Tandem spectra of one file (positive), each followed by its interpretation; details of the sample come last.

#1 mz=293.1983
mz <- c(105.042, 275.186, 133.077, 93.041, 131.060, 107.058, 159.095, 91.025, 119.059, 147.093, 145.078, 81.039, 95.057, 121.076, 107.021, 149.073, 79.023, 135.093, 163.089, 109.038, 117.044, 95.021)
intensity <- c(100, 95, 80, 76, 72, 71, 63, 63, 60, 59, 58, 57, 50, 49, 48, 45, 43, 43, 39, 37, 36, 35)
Neutral losses: H2O to 275.186. Fragments with one fitting formula: 131.060 C8H7N2+, 121.076 C7H9N2+. tR 189 s.

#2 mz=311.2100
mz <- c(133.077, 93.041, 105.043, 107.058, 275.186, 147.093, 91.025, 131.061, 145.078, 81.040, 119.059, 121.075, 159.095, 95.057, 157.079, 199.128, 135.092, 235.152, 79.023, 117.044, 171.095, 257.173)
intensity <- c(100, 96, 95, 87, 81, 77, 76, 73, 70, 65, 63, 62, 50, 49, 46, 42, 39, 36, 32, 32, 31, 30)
Fragments with one fitting formula: 121.075 C7H9N2+. tR 191 s.

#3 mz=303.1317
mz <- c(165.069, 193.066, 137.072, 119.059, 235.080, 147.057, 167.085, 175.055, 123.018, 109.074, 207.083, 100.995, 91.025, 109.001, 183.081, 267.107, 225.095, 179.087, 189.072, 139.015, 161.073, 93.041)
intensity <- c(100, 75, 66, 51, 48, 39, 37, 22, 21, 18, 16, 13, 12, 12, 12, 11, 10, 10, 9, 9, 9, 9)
Fragments with one fitting formula: 123.018 C5H3N2O2+. tR 184 s.

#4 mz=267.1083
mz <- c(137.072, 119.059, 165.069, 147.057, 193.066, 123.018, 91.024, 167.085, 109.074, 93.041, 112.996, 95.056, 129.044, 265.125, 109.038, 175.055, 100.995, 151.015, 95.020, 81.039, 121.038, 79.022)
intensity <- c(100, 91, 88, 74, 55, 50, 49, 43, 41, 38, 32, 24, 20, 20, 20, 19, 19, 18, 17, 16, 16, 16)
Tentative composition C11H15N4O4+. This scan alone may not settle the call. tR 185 s.

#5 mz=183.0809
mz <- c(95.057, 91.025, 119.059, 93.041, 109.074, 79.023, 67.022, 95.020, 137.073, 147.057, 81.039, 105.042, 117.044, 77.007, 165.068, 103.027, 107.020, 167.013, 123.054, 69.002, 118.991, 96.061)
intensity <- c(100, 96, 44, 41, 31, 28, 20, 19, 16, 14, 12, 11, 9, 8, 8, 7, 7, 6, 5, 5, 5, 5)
Not annotated. tR 197 s.

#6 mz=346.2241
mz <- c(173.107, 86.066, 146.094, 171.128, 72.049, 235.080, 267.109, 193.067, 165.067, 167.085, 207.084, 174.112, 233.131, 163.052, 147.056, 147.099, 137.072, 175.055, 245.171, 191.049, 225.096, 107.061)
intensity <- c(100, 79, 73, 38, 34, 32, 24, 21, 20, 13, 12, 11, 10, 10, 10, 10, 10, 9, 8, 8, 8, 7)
Fragments with one fitting formula: 173.107 C11H13N2+, 107.061 C6H7N2+. tR 187 s.

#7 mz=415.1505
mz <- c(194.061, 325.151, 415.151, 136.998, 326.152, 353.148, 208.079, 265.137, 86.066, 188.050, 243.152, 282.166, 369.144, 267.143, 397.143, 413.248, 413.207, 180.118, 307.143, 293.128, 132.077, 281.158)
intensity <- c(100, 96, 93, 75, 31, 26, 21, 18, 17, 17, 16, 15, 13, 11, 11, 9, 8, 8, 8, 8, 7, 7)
Tentative composition C21H23N2O7+. This scan alone may not settle the call. tR 182 s.

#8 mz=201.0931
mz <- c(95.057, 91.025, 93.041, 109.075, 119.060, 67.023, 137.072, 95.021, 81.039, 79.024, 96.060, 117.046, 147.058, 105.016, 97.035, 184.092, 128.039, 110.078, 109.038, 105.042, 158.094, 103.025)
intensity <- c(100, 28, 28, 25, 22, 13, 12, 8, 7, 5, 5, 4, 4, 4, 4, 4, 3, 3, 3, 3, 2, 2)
Unknown. tR 198 s.

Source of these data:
Species: Turbinellus floccosus
Acquired on: impact HD
This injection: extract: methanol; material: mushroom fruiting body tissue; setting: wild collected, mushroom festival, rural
Study: Mount Pisgah Mushrooms 2019 Samples
